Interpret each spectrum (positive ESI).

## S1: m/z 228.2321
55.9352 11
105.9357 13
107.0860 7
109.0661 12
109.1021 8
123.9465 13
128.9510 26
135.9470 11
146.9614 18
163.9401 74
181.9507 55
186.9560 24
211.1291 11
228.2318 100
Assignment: Tentative composition C14H30NO+. This scan alone may not settle the call. Much of the strong signal is not assigned to this ion. tR 2.6 min.

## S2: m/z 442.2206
60.0815 6 C3H10N+
86.0964 22 C5H12N+
102.0912 35 C5H12NO+
104.1069 99 C5H14NO+
105.1113 6
125.0013 6
125.0967 3
128.1069 10 C7H14NO+
137.0606 3
184.0733 100 C5H15NO4P+
184.1712 3
185.0793 5
424.2188 7
442.2198 20 precursor
Assignment: Tentatively the lipid LPC 10:1;O2 (C18H36NO9P, [M+H]+). tR 2.6 min.

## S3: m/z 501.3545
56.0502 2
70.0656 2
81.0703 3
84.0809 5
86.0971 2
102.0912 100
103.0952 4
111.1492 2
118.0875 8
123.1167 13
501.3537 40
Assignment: Fragments with one fitting formula: 123.1167 C9H15+, 84.0809 C5H10N+. Ranked ion formulas (unconfirmed): C26H49N2O7+ (score 0.09, explains 78%). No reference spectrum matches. tR 2.6 min.

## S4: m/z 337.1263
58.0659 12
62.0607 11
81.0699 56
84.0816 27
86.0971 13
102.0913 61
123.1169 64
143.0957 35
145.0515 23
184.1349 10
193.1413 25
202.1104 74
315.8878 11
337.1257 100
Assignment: Fragments with one fitting formula: 123.1169 C9H15+, 86.0971 C5H12N+, 84.0816 C5H10N+, 81.0699 C6H9+, 62.0607 C2H8NO+, 58.0659 C3H8N+. Formula: undetermined. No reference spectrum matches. tR 2.7 min.

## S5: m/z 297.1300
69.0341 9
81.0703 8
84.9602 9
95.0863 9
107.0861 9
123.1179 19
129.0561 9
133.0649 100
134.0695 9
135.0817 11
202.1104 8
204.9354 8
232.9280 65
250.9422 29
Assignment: Ion formula C13H22NaO6+; adduct and structure open. Another ion of the same compound would help confirm this. tR 2.7 min.

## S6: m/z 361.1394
89.0597 6 C4H9O2+
102.0924 3
123.1169 5 C9H15+
143.0941 3
202.1074 5 C9H16NO4+
255.1167 4
271.1435 6 C16H19N2O2+ (C2H2O4 lost)
284.1148 5
299.0905 3
299.1378 100 C17H19N2O3+ (CH2O3 lost)
300.1412 21
325.1175 5 C18H17N2O4+ (2 H2O lost)
343.1285 12 C18H19N2O5+ (H2O lost)
361.1388 4 precursor
Assignment: Ion formula C18H21N2O6+; adduct and structure open. This scan alone may not settle the call. tR 2.7 min.

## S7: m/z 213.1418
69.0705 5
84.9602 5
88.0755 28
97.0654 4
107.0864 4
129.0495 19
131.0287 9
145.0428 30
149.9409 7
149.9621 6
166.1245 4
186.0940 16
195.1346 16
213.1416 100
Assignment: Fragments with one fitting formula: 107.0864 C8H11+, 69.0705 C5H9+. Formula: undetermined. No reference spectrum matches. tR 2.7 min.

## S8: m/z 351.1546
123.1169 22 C9H15+
148.0757 21 C9H10NO+
162.0801 17
163.0863 36 C9H11N2O+
164.0942 18 C9H12N2O+•
187.0866 29 C11H11N2O+
188.0707 24 C11H10NO2+
190.0865 39 C11H12NO2+
191.0843 18 C15H11+
202.1074 17 C9H16NO4+
205.0972 84 C11H13N2O2+
206.1036 28 C11H14N2O2+•
207.1128 39 C11H15N2O2+
351.1542 100 precursor
Assignment: Tentative composition C17H23N2O6+. This spectrum alone may not be enough to confirm it. tR 2.7 min.

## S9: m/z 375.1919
123.1180 17
137.0612 13
187.0864 31 C11H11N2O+
197.0734 15
202.1103 20 C12H14N2O+•
213.1056 14
215.0818 49 C12H11N2O2+
243.0797 14 C18H11O+
259.1110 21 C19H15O+
261.0864 100 C13H13N2O4+
262.0930 21
341.1148 10
357.1870 24
375.1903 48 precursor
Assignment: Tentative composition C20H27N2O5+. This scan alone may not settle the call. tR 2.7 min.
Chance of each structure for C20H26N2O5 [M+H]+: 0.10 CC(C)CC1(C(=O)O)NC(c2ccccc2O)C2C(=O)N(C(C)C)C(=O)C21; 0.90 other

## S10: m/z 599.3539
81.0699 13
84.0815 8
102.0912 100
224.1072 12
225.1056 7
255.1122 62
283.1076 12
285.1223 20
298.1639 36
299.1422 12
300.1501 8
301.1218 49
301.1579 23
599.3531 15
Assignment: Fragments with one fitting formula: 84.0815 C5H10N+, 81.0699 C6H9+. Formula: undetermined. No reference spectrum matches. tR 2.8 min.

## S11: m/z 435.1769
57.0339 41 C3H5O+
75.0443 63 C3H7O2+
81.0705 7 C6H9+
84.0813 8 C5H10N+
89.0600 8 C4H9O2+
93.0544 100 C3H9O3+
102.0928 6
106.0655 10 C7H8N+
123.1176 13 C9H15+
132.0447 45 C8H6NO+
202.1106 25 C12H14N2O+•
269.0936 12
379.2986 7
417.1707 12
Assignment: Tentative composition C21H27N2O8+. tR 2.8 min.
Chance of each structure for C21H26N2O8 [M+H]+: 0.18 O=C(Nc1ccc(Cc2ccc(NC(=O)OCC(O)CO)cc2)cc1)OCC(O)CO (in silico); 0.82 other

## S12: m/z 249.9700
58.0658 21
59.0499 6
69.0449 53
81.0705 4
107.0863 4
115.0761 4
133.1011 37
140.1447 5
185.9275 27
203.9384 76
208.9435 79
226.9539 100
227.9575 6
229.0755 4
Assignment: Reads as inorganic or metal-containing ion. tR 2.8 min.

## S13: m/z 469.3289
58.0658 3
81.0704 5 C6H9+
84.0812 6 C5H10N+
102.0913 100 C5H12NO+
103.0953 4
118.9245 3
123.1170 22 C9H15+
168.1399 4
170.7881 3
202.1097 3
286.1674 4
299.0352 3
330.0798 4
469.3280 38 precursor
Assignment: Tentative composition C25H45N2O6+. tR 2.8 min.

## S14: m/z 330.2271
57.0706 8 C4H9+
60.0814 16 C3H10N+
67.0550 22 C5H7+
81.0703 9 C6H9+
85.0285 31 C4H5O2+
102.0921 7 C5H12NO+
109.1011 95 C8H13+
123.1183 21
127.1117 48 C8H15O+
145.0507 9
202.1102 22
291.0261 44
315.1380 22
330.2268 100 precursor
Assignment: Ion C17H32NO5+, likely [M+H]+ of C17H31NO5; structure open. This scan alone may not settle the call. tR 2.8 min.

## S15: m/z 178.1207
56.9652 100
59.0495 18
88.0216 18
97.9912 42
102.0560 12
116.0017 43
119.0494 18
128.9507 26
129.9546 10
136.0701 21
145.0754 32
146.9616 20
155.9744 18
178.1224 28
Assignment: Tentative composition C9H17NNaO+. Another ion of the same compound would help confirm this. Much of the strong signal is not assigned to this ion. tR 2.8 min.

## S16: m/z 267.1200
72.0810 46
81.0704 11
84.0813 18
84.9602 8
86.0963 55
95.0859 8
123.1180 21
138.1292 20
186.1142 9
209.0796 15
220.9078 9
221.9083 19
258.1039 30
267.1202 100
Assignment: Fragments with one fitting formula: 95.0859 C7H11+, 86.0963 C5H12N+, 81.0704 C6H9+, 72.0810 C4H10N+. Formula: undetermined. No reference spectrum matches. tR 2.8 min.

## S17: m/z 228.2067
72.0809 100 C4H10N+
105.9357 6
109.1024 5
123.9467 6
128.9507 14
135.9471 6
146.9614 11
156.1381 49 C9H18NO+ (C3H8N2 lost)
157.1435 5
163.9399 29
181.9507 22
183.1492 50 C10H19N2O+ (C2H7N lost)
184.1550 6
186.9563 11
Assignment: Tentative composition C12H26N3O+. This scan alone may not settle the call. tR 2.8 min.

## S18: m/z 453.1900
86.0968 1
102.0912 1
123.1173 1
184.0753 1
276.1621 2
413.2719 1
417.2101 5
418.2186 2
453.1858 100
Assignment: Fragments with one fitting formula: 123.1173 C9H15+, 86.0968 C5H12N+. Formula: undetermined. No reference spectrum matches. tR 2.8 min.

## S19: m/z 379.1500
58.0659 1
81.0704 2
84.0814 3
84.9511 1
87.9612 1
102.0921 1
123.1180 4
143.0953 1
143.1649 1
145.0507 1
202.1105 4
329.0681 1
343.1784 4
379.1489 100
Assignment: Fragments with one fitting formula: 102.0921 C5H12NO+, 84.0814 C5H10N+, 81.0704 C6H9+, 58.0659 C3H8N+. Formula: undetermined. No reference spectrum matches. tR 2.8 min.

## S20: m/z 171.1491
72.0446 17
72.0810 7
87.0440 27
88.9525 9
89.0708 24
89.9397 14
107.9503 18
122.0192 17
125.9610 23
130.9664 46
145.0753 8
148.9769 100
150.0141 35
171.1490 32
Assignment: Tentative composition C9H19N2O+. This scan alone may not settle the call. Much of the strong signal is not assigned to this ion. tR 2.8 min.

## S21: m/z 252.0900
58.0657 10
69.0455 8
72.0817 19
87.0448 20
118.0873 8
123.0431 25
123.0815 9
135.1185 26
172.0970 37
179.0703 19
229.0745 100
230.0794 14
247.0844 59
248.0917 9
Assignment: Fragments with one fitting formula: 172.0970 C8H14NO3+, 87.0448 C4H7O2+, 69.0455 C3H5N2+, 58.0657 C3H8N+. Formula: undetermined. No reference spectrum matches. tR 2.9 min.

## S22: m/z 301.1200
210.0912 3
227.0819 9 C13H11N2O2+ (C3H6O2 lost)
227.1173 16 C14H15N2O+ (C2H2O3 lost)
228.1208 3
238.0849 2
240.0885 7
241.0959 6 C14H13N2O2+ (C2H4O2 lost)
242.1030 3
255.1122 100 C15H15N2O2+ (CH2O2 lost)
256.1165 18
257.1275 3
268.0840 2
283.1068 8 C16H15N2O3+ (H2O lost)
301.1171 11 precursor
Assignment: Ion C16H17N2O4+, likely [M+H]+ of C16H16N2O4; structure open. tR 2.9 min.

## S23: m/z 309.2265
57.0343 7 C3H5O+
58.0659 6
59.0495 100 C3H7O+
81.0705 7 C6H9+
84.0813 6
85.0284 57 C4H5O2+
93.0707 9 C7H9+
117.0910 18 C6H13O2+
123.1168 13 C9H15+
143.0961 7
156.0765 11
202.1078 10
251.1308 7
286.9257 7
Assignment: Tentatively PPG (5), CC(O)COC(C)COC(C)COC(C)COC(C)CO (C15H32O6, [M+H]+). Class: Organooxygen compounds. tR 2.9 min.
Chance of each structure for C15H32O6 [M+H]+: 0.58 PPG (5), CC(O)COC(C)COC(C)COC(C)COC(C)CO; 0.03 CC(O)COCC(C)OC(C)COCC(C)OC(C)CO; 0.39 other

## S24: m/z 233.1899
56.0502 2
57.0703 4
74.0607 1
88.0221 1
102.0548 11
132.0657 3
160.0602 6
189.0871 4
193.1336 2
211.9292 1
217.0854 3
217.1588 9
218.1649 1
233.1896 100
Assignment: Tentative composition C16H25O+. This spectrum alone may not be enough to confirm it. tR 2.9 min.

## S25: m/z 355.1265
57.0342 2
81.0705 6 C6H9+
99.0809 5 C6H11O+
102.0922 6 C5H12NO+
123.1180 7
143.0959 6
202.1093 5
253.0107 2
279.1093 29 C15H16N2NaO2+ (C2H4O3 lost)
280.1154 3
323.0993 100 C16H16N2NaO4+ (CH4O lost)
324.1028 20
333.8561 2
355.1256 50 precursor
Assignment: Ion C17H20N2NaO5+, likely [M+Na]+ of C17H20N2O5; structure open. tR 2.9 min.

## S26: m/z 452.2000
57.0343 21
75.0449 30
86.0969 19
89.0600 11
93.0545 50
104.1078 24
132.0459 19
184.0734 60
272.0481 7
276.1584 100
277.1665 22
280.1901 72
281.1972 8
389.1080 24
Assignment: Fragments with one fitting formula: 104.1078 C5H14NO+, 93.0545 C3H9O3+, 89.0600 C4H9O2+, 86.0969 C5H12N+, 75.0449 C3H7O2+, 57.0343 C3H5O+. Formula: undetermined. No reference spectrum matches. tR 2.9 min.

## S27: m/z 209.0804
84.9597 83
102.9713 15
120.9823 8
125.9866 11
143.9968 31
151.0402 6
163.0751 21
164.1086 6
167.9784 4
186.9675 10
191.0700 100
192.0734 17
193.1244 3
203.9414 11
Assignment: Ion formula C11H13O4+; adduct and structure open. This scan alone may not settle the call. Much of the strong signal is not assigned to this ion. tR 2.9 min.

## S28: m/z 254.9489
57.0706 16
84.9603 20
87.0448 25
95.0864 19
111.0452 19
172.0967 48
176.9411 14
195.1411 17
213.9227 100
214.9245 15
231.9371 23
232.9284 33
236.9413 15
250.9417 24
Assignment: Reads as inorganic or metal-containing ion. This scan alone may not settle the call. tR 2.9 min.

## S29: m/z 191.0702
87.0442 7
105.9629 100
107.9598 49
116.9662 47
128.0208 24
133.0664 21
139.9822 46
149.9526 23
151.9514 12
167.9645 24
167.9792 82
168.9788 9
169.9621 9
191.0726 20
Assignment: Tentative composition C11H11O3+. Another ion of the same compound would help confirm this. Much of the strong signal is not assigned to this ion. tR 2.9 min.

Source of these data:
Species: Homo sapiens
Mass spectrometer: Q Exactive
Preparation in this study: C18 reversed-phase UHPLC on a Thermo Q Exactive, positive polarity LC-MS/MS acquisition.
Material: blood plasma
Method: C18 RP-UHPLC, positive mode, Q Exactive
Data set: ONR HumanStudy
Accession: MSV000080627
